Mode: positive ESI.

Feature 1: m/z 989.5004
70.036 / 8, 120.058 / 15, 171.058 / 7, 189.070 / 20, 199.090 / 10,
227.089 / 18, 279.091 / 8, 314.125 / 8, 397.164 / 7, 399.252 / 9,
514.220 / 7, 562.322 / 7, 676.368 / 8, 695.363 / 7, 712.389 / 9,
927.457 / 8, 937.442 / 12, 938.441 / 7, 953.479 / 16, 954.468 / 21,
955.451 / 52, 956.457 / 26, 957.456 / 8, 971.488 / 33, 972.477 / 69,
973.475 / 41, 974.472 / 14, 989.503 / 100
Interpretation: Neutral losses: H2O to 971.488, 2 H2O to 953.479. Formula: undetermined. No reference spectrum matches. Elutes at 3.6 min.

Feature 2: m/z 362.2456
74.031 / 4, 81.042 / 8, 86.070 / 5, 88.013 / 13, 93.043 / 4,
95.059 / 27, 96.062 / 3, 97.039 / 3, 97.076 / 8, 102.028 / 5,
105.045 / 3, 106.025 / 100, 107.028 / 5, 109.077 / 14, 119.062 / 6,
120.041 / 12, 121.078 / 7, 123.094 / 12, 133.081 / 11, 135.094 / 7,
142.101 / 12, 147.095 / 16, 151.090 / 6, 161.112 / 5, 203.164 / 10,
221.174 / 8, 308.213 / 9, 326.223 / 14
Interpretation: Neutral losses: 2 H2O to 326.223. Small ions: 97.076 C5H9N2+. Formula: undetermined. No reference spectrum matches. Elutes at 3.4 min.

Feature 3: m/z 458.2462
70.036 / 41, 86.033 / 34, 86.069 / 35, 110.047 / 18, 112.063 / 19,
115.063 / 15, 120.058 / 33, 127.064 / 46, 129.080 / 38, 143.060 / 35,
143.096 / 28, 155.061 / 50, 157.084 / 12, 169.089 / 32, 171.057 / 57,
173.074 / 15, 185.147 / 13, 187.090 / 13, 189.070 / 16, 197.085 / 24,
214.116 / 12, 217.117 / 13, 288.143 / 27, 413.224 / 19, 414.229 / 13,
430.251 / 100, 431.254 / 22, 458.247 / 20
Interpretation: Neutral losses: CO to 430.251, CH3NO to 413.224. Small ions: 143.060 C9H7N2+. Formula: undetermined. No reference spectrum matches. Elutes at 2.6 min.

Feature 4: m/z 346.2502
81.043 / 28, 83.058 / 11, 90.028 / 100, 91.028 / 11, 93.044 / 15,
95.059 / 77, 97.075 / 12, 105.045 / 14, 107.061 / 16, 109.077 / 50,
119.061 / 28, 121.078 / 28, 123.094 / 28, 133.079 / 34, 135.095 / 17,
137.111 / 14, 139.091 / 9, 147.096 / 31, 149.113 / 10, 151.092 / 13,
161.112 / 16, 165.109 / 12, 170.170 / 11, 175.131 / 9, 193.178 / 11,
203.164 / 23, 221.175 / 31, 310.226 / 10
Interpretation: Small ions: 107.061 C6H7N2+, 105.045 C6H5N2+, 93.044 C5H5N2+. Formula: undetermined. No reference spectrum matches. Elutes at 3.7 min.

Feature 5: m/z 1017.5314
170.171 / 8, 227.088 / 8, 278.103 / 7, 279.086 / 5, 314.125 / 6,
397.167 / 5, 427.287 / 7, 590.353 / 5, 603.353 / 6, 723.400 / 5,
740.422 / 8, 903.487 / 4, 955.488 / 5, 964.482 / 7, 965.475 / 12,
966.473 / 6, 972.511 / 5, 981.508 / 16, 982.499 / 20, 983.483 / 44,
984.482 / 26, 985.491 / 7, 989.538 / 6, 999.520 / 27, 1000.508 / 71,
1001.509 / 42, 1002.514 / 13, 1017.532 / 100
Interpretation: Neutral losses: H2O to 999.520, 2 H2O to 981.508. Formula: undetermined. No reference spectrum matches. Elutes at 3.9 min.

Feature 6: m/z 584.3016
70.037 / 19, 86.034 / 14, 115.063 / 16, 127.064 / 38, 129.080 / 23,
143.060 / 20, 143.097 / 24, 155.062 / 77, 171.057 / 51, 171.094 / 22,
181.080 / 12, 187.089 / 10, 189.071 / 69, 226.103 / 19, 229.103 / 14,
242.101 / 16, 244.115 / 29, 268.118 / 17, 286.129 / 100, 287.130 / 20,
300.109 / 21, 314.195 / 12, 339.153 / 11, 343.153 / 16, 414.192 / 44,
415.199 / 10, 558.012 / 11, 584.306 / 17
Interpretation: Small ions: 143.060 C9H7N2+. Formula: undetermined. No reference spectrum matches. Elutes at 2.2 min.

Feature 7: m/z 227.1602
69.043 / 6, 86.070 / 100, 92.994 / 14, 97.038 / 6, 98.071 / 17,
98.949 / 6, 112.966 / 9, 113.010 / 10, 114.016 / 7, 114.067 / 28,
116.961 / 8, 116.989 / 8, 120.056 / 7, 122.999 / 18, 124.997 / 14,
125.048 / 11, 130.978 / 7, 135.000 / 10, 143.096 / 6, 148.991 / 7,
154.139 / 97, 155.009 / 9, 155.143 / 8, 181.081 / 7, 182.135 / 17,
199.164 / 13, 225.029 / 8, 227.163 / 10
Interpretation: Neutral losses: CO to 199.164. Small ions: 98.071 C4H8N3+. Formula: undetermined. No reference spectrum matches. Elutes at 3.3 min.

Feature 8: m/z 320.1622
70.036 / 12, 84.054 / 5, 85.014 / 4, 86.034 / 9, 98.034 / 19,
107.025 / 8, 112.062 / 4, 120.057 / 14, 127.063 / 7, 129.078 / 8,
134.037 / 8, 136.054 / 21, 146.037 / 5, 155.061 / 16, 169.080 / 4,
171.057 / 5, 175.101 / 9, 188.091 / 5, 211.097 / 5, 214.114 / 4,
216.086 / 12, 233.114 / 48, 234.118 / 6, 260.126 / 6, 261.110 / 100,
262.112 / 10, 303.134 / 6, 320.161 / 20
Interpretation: Small ions: 155.061 C10H7N2+, 98.034 C3H4N3O+. Formula: undetermined. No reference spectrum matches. Elutes at 0.5 min.

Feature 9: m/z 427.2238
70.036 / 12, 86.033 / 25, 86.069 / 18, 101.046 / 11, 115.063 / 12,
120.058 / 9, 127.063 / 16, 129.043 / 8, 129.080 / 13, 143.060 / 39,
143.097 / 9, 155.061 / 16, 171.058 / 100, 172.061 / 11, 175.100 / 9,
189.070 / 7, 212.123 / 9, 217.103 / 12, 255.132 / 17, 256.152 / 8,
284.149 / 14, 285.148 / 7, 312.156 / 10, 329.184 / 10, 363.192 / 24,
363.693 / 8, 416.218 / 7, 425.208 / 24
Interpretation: Small ions: 143.060 C9H7N2+. Formula: undetermined. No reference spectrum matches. Elutes at 2.3 min.

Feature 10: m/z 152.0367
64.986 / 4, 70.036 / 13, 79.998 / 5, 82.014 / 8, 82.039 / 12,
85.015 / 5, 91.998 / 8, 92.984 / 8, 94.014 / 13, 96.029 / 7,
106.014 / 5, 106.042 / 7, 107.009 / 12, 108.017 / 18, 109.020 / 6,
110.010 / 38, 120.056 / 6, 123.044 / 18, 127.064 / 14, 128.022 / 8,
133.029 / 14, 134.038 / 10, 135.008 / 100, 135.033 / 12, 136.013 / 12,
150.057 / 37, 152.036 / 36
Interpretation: Formula: undetermined. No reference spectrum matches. Elutes at 0.4 min.

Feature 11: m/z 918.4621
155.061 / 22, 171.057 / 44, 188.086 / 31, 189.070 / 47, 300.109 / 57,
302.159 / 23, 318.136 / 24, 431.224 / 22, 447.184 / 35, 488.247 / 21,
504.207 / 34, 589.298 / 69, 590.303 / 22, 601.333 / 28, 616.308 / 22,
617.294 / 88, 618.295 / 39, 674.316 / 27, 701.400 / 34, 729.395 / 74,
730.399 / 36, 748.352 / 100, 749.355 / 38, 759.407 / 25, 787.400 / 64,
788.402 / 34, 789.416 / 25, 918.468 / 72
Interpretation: Neutral losses: C5H7NO3 to 789.416. Small ions: 155.061 C10H7N2+. Formula: undetermined. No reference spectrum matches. Elutes at 3.1 min.

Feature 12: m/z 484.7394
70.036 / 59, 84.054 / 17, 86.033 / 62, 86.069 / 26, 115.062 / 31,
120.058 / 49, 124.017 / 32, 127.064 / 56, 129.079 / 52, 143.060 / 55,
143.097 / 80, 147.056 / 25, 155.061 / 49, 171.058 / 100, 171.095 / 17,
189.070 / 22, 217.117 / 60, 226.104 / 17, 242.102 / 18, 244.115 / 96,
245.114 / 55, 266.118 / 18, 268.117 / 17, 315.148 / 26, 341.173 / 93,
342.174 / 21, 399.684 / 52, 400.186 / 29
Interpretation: Small ions: 143.060 C9H7N2+. Formula: undetermined. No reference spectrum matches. Elutes at 2.3 min.

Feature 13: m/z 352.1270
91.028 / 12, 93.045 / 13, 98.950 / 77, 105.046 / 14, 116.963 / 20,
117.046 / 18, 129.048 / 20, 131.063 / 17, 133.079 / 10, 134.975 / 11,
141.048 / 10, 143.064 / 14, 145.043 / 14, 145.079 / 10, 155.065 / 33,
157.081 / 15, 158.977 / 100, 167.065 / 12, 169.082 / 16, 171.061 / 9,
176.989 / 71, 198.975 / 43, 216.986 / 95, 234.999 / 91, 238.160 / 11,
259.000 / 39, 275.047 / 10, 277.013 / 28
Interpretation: Small ions: 93.045 C5H5N2+. Formula: undetermined. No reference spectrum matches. Elutes at 3.9 min.

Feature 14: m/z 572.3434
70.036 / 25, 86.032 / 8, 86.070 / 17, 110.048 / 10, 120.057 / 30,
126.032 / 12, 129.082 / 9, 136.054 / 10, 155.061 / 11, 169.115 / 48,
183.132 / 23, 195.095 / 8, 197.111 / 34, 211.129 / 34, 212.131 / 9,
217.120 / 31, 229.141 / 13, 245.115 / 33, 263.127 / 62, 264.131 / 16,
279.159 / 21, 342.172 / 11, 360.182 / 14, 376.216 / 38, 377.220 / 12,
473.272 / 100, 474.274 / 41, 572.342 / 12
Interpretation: Formula: undetermined. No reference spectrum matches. Elutes at 3.3 min.

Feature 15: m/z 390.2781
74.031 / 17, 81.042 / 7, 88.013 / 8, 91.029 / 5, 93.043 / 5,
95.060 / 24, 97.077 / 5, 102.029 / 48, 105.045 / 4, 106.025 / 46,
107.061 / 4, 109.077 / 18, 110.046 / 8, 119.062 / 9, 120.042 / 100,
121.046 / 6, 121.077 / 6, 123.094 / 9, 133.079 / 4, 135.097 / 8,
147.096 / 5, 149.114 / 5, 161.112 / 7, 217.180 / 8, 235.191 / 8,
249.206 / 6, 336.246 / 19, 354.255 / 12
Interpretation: Neutral losses: 3 H2O to 336.246. Small ions: 91.029 C5H3N2+. Formula: undetermined. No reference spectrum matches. Elutes at 3.6 min.

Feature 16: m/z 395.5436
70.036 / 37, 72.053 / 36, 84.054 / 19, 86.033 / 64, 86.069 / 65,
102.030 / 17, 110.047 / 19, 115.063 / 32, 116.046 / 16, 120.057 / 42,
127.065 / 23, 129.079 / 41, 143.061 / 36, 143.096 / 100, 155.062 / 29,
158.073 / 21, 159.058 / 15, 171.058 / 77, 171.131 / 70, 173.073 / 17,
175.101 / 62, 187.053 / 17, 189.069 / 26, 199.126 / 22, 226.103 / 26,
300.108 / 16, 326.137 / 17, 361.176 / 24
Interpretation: Small ions: 143.061 C9H7N2+. Formula: undetermined. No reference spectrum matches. Elutes at 2.5 min.

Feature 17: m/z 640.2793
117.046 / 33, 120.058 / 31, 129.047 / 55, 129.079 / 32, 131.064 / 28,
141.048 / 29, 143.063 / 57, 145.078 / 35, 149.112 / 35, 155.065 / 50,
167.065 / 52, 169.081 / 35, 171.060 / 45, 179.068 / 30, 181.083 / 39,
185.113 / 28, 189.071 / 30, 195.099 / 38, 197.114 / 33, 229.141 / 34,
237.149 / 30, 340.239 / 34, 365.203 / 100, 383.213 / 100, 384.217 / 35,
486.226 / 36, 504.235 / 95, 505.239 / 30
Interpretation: Formula: undetermined. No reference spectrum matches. Elutes at 3.4 min.

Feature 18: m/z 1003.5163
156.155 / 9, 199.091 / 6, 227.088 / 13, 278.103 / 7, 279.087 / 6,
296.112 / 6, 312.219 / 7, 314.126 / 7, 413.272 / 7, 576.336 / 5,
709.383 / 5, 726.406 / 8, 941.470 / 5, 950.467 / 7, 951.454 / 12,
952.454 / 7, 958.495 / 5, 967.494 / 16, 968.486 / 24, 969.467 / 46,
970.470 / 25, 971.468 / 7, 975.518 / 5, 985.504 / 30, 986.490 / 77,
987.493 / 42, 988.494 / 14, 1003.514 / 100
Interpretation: Neutral losses: NH3 to 986.490, H2O to 985.504, 2 H2O to 967.494. Formula: undetermined. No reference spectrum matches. Elutes at 3.7 min.

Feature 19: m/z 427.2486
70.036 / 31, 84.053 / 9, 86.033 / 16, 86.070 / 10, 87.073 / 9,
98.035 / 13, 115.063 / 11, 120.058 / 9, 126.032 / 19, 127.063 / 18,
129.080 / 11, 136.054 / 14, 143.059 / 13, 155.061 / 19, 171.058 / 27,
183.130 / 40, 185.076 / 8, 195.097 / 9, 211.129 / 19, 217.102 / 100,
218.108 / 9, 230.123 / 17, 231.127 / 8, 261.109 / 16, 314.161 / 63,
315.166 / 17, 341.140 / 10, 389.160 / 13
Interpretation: Small ions: 98.035 C3H4N3O+. Formula: undetermined. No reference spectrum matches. Elutes at 1.3 min.

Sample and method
Sample origin: Bacillus sp.
Instrument: impact HD
Material: culture extract of skin isolate
Medium: TSB
Setting: human skin isolate
Extract: SPE HLB, 100% MeOH elution
Data set: Human Skin Microbiome Isolates
